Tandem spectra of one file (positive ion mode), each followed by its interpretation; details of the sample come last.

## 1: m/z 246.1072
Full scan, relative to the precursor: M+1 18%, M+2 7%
1) 70.0659		2 (C4H8N+)
2) 71.0611		2 (C3H7N2+)
3) 87.0561		2 (C3H7N2O+)
4) 90.0556		7 (C3H8NO2+)
5) 114.0665		2 (C4H8N3O+)
6) 132.0768		8 (C4H10N3O2+)
7) 140.0821		2 (C6H10N3O+)
8) 186.0878		7 (C7H12N3O3+ (loss of C2H4O2))
9) 228.1001		3
10) 246.1087		100 (precursor)
Result: Tentative composition C9H16N3O5+. Confidence 0.54. tR 10.0 min.
Possible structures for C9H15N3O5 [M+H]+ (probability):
CN(CC(=O)O)C(=N)NCCCC(=O)C(=O)O (in silico) 0.18
not listed 0.82

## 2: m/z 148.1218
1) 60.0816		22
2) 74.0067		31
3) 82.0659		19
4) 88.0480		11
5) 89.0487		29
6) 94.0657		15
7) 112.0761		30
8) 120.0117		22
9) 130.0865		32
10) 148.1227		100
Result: Neutral losses: C3H9N to 89.0487. Formula: undetermined. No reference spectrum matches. The spectrum may be mixed. tR 9.9 min.

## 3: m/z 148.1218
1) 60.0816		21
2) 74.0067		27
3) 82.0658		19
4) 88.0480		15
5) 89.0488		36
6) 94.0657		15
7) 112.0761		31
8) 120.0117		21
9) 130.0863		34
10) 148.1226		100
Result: Neutral losses: C3H9N to 89.0488. Formula: undetermined. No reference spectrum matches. The spectrum may be mixed. tR 9.9 min.

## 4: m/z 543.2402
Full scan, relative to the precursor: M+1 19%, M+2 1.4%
1) 81.0454		14 (C4H5N2+)
2) 83.0611		10 (C4H7N2+)
3) 95.0609		13 (C5H7N2+)
4) 110.0717		18 (C5H8N3+)
5) 227.1031		6 (C10H15N2O4+)
6) 344.1350		10 (C15H22NO8+)
7) 374.1471		6 (C16H24NO9+)
8) 392.1564		12
9) 525.2321		6 (C22H33N6O9+ (loss of H2O))
10) 543.2411		100 (precursor)
Result: C22H35N6O10+; most likely C22H34N6O10 as [M+H]+. No structure assigned. Confidence 0.86. tR 9.6 min.
Possible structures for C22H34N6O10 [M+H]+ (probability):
NC(=O)CCC(NC(=O)C(Cc1cnc[nH]1)NCC(=O)C(O)C(O)C(O)CO)C(=O)N1CCCC1C(=O)O (in silico) 0.21
not listed 0.79

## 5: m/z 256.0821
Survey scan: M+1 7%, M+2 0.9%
1) 57.0343		3
2) 80.0502		3
3) 96.0450		2
4) 115.0393		2
5) 124.0395		100 (C6H6NO2+)
6) 133.0496		6 (C5H9O4+)
7) 256.0836		4 (precursor)
Result: Likely ribosylnicotinic acid, O=C([O-])c1ccc[n+](C2OC(CO)C(O)C2O)c1 (C11H14NO6, [M]+). Confidence 0.83. tR 10.2 min.
Possible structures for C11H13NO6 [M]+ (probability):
ribosylnicotinic acid, O=C([O-])c1ccc[n+](C2OC(CO)C(O)C2O)c1 0.83
not listed 0.17

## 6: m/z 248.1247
1) 70.0659		2 (C4H8N+)
2) 71.0500		18 (C4H7O+)
3) 72.0815		3 (C4H10N+)
4) 85.0291		6 (C4H5O2+)
5) 90.0555		5 (C3H8NO2+)
6) 134.0815		9 (C5H12NO3+)
7) 184.0973		3
8) 202.1206		5
9) 230.1022		4
10) 248.1248		100 (precursor)
Result: Tentative composition C9H18N3O5+. Another ion of the same compound would help confirm this. Confidence 0.71. The spectrum may be mixed. tR 10.2 min.

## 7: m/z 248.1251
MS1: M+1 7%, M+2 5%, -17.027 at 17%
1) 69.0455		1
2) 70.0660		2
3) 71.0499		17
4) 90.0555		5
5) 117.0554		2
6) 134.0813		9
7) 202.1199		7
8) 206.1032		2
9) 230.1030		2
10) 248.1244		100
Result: Neutral losses: CH2O2 to 202.1199. Fragments with one fitting formula: 134.0813 C5H12NO3+, 117.0554 C5H9O3+, 90.0555 C3H8NO2+, 71.0499 C4H7O+, 70.0660 C4H8N+, 69.0455 C3H5N2+. Ranked ion formulas (unconfirmed): C9H18N3O5+ (90% of fragment height). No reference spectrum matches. tR 10.1 min.

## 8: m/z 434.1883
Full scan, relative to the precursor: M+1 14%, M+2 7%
1) 70.0659		3 (C4H8N+)
2) 72.0815		8 (C4H10N+)
3) 84.0816		4 (C5H10N+)
4) 127.0868		5 (C6H11N2O+)
5) 169.0973		6 (C8H13N2O2+)
6) 201.0692		4 (C8H13N2O2S+)
7) 323.1573		6 (C12H27N4O2S2+)
8) 392.1792		3 (C15H30N5O3S2+ (loss of C2H2O))
9) 416.1771		3
10) 434.1891		100 (precursor)
Result: C17H32N5O4S2+; most likely C17H31N5O4S2 as [M+H]+. No structure assigned. Confidence 0.84. tR 11.7 min.

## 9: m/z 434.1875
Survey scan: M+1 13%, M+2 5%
1) 70.0659		3 (C4H8N+)
2) 72.0816		7 (C4H10N+)
3) 74.0066		3 (C2H4NS+)
4) 84.0814		4 (C5H10N+)
5) 127.0868		5 (C6H11N2O+)
6) 169.0971		6 (C8H13N2O2+)
7) 201.0692		4 (C8H13N2O2S+)
8) 323.1571		5 (C12H27N4O2S2+)
9) 416.1791		3 (C17H30N5O3S2+ (loss of H2O))
10) 434.1890		100 (precursor)
Result: C17H32N5O4S2+; most likely C17H31N5O4S2 as [M+H]+. No structure assigned. Confidence 0.84. tR 12.0 min.

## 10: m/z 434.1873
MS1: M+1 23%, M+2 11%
1) 70.0658		3 (C4H8N+)
2) 72.0814		7 (C4H10N+)
3) 84.0814		4 (C5H10N+)
4) 127.0869		6 (C6H11N2O+)
5) 169.0970		7 (C8H13N2O2+)
6) 201.0690		4 (C8H13N2O2S+)
7) 323.1571		5 (C12H27N4O2S2+)
8) 392.1765		2
9) 416.1785		4 (C17H30N5O3S2+ (loss of H2O))
10) 434.1888		100 (precursor)
Result: C17H32N5O4S2+; most likely C17H31N5O4S2 as [M+H]+. No structure assigned. Confidence 0.84. tR 12.2 min.

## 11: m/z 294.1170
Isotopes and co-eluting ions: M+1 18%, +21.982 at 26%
1) 60.0452		11 (C2H6NO+)
2) 69.0343		6 (C4H5O+)
3) 81.0341		8 (C5H5O+)
4) 153.0545		6 (C8H9O3+)
5) 230.1023		7 (C10H16NO5+ (loss of CH2O2 + H2O))
6) 234.0971		5 (C9H16NO6+ (loss of C2H4O2))
7) 248.1131		6 (C10H18NO6+ (loss of CH2O2))
8) 252.1077		8 (C9H18NO7+ (loss of C2H2O))
9) 276.1078		35 (C11H18NO7+ (loss of H2O))
10) 294.1183		100 (precursor)
Result: Tentative composition C11H20NO8+. Confidence 0.79. tR 9.9 min.

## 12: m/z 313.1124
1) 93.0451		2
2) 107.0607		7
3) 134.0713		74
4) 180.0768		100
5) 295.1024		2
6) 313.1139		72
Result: Fragments with one fitting formula: 134.0713 C7H8N3+, 107.0607 C6H7N2+. Formula: undetermined. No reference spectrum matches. tR 11.3 min.

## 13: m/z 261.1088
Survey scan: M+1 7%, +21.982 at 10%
1) 56.0504		11 (C3H6N+)
2) 84.0814		26 (C5H10N+)
3) 85.0848		4
4) 86.0970		10 (C5H12N+)
5) 98.0606		11 (C5H8NO+)
6) 102.0552		7 (C4H8NO2+)
7) 110.0966		4 (C7H12N+)
8) 130.0861		4
9) 144.0656		100 (C6H10NO3+)
10) 215.1392		21
Result: C10H17N2O6+; most likely C10H16N2O6 as [M+H]+. No structure assigned. Class: Carboxylic acids and derivatives. Confidence 0.84. tR 9.6 min.

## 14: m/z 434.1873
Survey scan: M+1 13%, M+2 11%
1) 70.0659		3 (C4H8N+)
2) 72.0814		8 (C4H10N+)
3) 74.0067		2 (C2H4NS+)
4) 84.0814		4 (C5H10N+)
5) 127.0869		5 (C6H11N2O+)
6) 169.0972		5 (C8H13N2O2+)
7) 201.0695		4
8) 323.1582		5 (C12H27N4O2S2+)
9) 416.1769		3
10) 434.1886		100 (precursor)
Result: C17H32N5O4S2+; most likely C17H31N5O4S2 as [M+H]+. No structure assigned. Confidence 0.84. tR 12.1 min.

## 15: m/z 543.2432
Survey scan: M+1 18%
1) 81.0454		13 (C4H5N2+)
2) 83.0611		9 (C4H7N2+)
3) 95.0609		11 (C5H7N2+)
4) 110.0716		16 (C5H8N3+)
5) 344.1360		9 (C15H22NO8+)
6) 374.1466		7 (C16H24NO9+)
7) 392.1566		13
8) 459.1980		6
9) 525.2284		6
10) 543.2411		100 (precursor)
Result: C22H35N6O10+; most likely C22H34N6O10 as [M+H]+. No structure assigned. Confidence 0.86. tR 9.5 min.
Possible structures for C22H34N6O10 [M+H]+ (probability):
NC(=O)CCC(NC(=O)C(Cc1cnc[nH]1)NCC(=O)C(O)C(O)C(O)CO)C(=O)N1CCCC1C(=O)O (in silico) 0.21
not listed 0.79

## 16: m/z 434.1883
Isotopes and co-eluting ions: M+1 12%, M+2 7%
1) 70.0659		4 (C4H8N+)
2) 72.0816		6 (C4H10N+)
3) 74.0068		3 (C2H4NS+)
4) 84.0814		4 (C5H10N+)
5) 127.0868		6 (C6H11N2O+)
6) 169.0973		6 (C8H13N2O2+)
7) 201.0689		4 (C8H13N2O2S+)
8) 323.1565		4 (C12H27N4O2S2+)
9) 416.1783		3 (C17H30N5O3S2+ (loss of H2O))
10) 434.1888		100 (precursor)
Result: C17H32N5O4S2+; most likely C17H31N5O4S2 as [M+H]+. No structure assigned. Confidence 0.83. tR 12.1 min.

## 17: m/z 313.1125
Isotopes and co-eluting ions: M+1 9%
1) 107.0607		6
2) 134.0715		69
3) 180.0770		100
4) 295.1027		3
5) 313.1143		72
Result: Fragments with one fitting formula: 134.0715 C7H8N3+, 107.0607 C6H7N2+. Ranked ion formulas (unconfirmed): C10H18N4NaO6+ (92% of fragment height). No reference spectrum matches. tR 11.4 min.

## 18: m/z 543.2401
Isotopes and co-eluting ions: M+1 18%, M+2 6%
1) 81.0454		14 (C4H5N2+)
2) 83.0611		10 (C4H7N2+)
3) 95.0610		13 (C5H7N2+)
4) 110.0718		17 (C5H8N3+)
5) 266.1245		6
6) 344.1360		9 (C15H22NO8+)
7) 392.1564		13
8) 459.2011		6 (C21H27N6O6+ (loss of CH8O4))
9) 525.2286		7
10) 543.2413		100 (precursor)
Result: C22H35N6O10+; most likely C22H34N6O10 as [M+H]+. No structure assigned. Confidence 0.86. tR 9.6 min.
Possible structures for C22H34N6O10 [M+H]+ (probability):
NC(=O)CCC(NC(=O)C(Cc1cnc[nH]1)NCC(=O)C(O)C(O)C(O)CO)C(=O)N1CCCC1C(=O)O (in silico) 0.21
not listed 0.79

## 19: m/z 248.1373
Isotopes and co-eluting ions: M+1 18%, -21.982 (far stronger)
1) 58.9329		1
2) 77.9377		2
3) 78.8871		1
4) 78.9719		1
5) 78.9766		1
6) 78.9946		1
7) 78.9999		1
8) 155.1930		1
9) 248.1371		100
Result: Composition C11H19N3NaO2+; not identified further. Another ion of the same compound would help confirm this. tR 14.6 min.

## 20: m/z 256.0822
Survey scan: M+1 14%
1) 57.0344		3
2) 73.0291		2
3) 80.0502		3
4) 85.0292		2
5) 115.0392		2
6) 124.0395		100 (C6H6NO2+)
7) 133.0497		7 (C5H9O4+)
8) 256.0836		4 (precursor)
Result: Likely ribosylnicotinic acid, O=C([O-])c1ccc[n+](C2OC(CO)C(O)C2O)c1 (C11H14NO6, [M]+). Class: Organooxygen compounds. Confidence 0.83. tR 10.0 min.
Possible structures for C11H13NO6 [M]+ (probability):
ribosylnicotinic acid, O=C([O-])c1ccc[n+](C2OC(CO)C(O)C2O)c1 0.83
not listed 0.17

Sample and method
Source: Homo sapiens
MS platform: Thermo Q Exactive HF hybrid Orbitrap
Sample metadata: time: infancy; material: feces; clinical group: not peanut allergic (tolerant); chromatography: HILIC; SeQuant ZIC-pHILIC (150 x 2.1 mm,5um); allergic infant: Tolerant infant
Project: Stool global metabolite levels in peanut allergy (Part 2)
Accession: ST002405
